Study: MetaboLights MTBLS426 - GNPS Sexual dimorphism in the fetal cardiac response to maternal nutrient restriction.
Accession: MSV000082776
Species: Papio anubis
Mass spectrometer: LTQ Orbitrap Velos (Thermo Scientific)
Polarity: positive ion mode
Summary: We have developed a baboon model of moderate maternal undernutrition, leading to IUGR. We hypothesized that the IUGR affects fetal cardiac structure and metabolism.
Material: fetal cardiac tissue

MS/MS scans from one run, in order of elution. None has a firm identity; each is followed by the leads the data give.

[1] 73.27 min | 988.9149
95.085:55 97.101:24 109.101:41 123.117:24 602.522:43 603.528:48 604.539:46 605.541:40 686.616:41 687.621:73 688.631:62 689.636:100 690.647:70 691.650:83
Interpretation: Best ion formula, uncertain: C63H120NO6+. What was isolated is the M+2 isotope of that ion.

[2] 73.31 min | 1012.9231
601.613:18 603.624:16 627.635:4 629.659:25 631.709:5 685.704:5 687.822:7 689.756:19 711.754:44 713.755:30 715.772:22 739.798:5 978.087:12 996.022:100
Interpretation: Best ion formula, uncertain: C65H122NO6+.

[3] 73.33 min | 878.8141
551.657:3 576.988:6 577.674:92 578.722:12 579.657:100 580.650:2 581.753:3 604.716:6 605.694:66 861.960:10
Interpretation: Ion formula C55H108NO6+; adduct and structure open. This scan alone may not settle the call.

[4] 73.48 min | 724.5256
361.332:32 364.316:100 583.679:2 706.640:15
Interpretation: Ion formula C41H75NO7P+; adduct and structure open. This scan alone may not settle the call.

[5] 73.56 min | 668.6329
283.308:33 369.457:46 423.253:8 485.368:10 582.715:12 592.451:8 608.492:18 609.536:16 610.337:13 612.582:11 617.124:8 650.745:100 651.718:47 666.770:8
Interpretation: Best ion formula, uncertain: C45H82NO2+.

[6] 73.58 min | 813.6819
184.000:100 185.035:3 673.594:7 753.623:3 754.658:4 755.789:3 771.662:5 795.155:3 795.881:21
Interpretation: A weak lead: SM 42:2;O2, C47H93N2O6P, [M+H]+. This scan alone may not settle the call.
Annotated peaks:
  771.662 C46H92O6P+ (loss of CH2N2)
  184.000 C3H7NO6P+

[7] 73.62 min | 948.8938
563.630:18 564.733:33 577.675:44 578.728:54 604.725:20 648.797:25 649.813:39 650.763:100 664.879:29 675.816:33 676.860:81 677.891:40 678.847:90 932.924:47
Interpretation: Best ion formula, uncertain: C60H118NO6+.

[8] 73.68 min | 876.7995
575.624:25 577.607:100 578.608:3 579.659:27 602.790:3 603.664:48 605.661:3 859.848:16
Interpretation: Best ion formula, uncertain: C55H106NO6+.

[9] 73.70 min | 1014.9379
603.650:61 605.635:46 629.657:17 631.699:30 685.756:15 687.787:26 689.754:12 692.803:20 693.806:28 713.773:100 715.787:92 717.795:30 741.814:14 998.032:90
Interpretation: Best ion formula, uncertain: C65H124NO6+.

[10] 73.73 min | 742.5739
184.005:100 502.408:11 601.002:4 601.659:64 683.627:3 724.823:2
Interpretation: Best ion formula, uncertain: C42H81NO7P+. Some main peaks are unassigned, so the spectrum may be mixed.

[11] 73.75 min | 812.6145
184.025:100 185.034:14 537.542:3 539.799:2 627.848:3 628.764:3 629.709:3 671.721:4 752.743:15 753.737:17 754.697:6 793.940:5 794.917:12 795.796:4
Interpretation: A weak lead: PC 38:3, C46H86NO8P, [M+H]+.
Annotated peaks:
  184.025 C7H6NO5+

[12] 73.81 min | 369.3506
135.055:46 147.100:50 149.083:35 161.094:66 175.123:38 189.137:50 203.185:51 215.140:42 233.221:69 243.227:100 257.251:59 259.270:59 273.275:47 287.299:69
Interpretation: Ion formula C27H45+; adduct and structure open. This scan alone may not settle the call. Some main peaks are unassigned, so the spectrum may be mixed.

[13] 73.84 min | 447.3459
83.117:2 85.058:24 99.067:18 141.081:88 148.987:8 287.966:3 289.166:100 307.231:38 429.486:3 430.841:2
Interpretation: Best ion formula, uncertain: C28H47O4+. This scan alone may not settle the call. Some main peaks are unassigned, so the spectrum may be mixed.

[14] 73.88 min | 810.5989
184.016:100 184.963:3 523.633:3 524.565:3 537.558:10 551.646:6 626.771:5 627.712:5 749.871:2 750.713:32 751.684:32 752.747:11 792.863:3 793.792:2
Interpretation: Probably PC 38:4, C46H84NO8P, as [M+H]+.
Annotated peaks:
  537.558 C36H73O2+
  184.016 C7H7NO3P+

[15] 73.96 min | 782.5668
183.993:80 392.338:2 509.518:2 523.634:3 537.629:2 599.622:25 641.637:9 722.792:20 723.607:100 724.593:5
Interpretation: Best ion formula, uncertain: C44H81NO8P+.

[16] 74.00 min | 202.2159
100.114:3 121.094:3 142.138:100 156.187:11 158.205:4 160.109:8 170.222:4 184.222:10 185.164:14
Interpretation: Ion formula C12H28NO+; adduct and structure open. This scan alone may not settle the call. Some main peaks are unassigned, so the spectrum may be mixed.

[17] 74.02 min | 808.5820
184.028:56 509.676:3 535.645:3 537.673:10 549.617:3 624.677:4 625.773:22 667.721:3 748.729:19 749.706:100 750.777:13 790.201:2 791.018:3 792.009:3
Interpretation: Best ion formula, uncertain: C46H83NO8P+. Some main peaks are unassigned, so the spectrum may be mixed.

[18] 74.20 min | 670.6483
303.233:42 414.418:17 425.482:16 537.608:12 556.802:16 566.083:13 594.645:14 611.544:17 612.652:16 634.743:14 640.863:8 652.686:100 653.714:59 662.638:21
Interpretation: Best ion formula, uncertain: C45H84NO2+. This scan alone may not settle the call.

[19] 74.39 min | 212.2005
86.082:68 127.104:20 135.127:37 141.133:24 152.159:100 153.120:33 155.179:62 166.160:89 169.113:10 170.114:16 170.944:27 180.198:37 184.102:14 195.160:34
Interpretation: Mass differences fit C2H6O to 166.160. Low-mass fragments fit 155.179 C11H23+.

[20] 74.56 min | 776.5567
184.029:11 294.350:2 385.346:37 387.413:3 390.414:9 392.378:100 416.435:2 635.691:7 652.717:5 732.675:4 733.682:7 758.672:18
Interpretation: Best ion formula, uncertain: C45H79NO7P+. Some main peaks are unassigned, so the spectrum may be mixed.

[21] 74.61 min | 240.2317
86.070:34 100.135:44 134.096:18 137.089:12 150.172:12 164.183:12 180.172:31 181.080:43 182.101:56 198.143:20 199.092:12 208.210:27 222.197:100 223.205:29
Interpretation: Best ion formula, uncertain: C15H30NO+. Some main peaks are unassigned, so the spectrum may be mixed.

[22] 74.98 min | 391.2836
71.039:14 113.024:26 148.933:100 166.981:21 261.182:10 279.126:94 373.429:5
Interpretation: Best ion formula, uncertain: C24H39O4+. This scan alone may not settle the call. Some main peaks are unassigned, so the spectrum may be mixed.

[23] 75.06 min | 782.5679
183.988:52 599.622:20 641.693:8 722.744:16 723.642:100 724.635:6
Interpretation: Best ion formula, uncertain: C44H81NO8P+. Some main peaks are unassigned, so the spectrum may be mixed.

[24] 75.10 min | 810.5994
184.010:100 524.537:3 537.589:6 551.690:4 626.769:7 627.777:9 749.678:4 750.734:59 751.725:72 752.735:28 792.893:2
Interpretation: Best ion formula, uncertain: C46H85NO8P+. Some main peaks are unassigned, so the spectrum may be mixed.

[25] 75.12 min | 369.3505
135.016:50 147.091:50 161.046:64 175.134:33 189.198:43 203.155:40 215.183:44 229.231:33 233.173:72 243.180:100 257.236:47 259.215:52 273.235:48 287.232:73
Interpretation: Ion formula C27H45+; adduct and structure open. This scan alone may not settle the call. Some main peaks are unassigned, so the spectrum may be mixed.

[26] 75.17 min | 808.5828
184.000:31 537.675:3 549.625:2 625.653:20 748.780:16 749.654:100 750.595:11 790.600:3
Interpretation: Best ion formula, uncertain: C46H83NO8P+. Some main peaks are unassigned, so the spectrum may be mixed.

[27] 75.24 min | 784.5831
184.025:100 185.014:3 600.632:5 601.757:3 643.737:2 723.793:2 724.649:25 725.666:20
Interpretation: A weak lead: PC 36:3, C44H82NO8P, [M+H]+. This scan alone may not settle the call.
Annotated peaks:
  184.025 C7H6NO5+

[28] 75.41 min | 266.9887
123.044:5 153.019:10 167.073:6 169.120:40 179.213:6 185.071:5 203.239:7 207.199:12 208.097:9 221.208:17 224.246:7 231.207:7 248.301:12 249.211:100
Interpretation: Reads as inorganic or metal-containing ion. This scan alone may not settle the call.

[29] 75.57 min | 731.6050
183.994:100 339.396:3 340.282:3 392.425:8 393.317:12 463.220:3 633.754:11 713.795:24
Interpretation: Best ion formula, uncertain: C41H84N2O6P+.
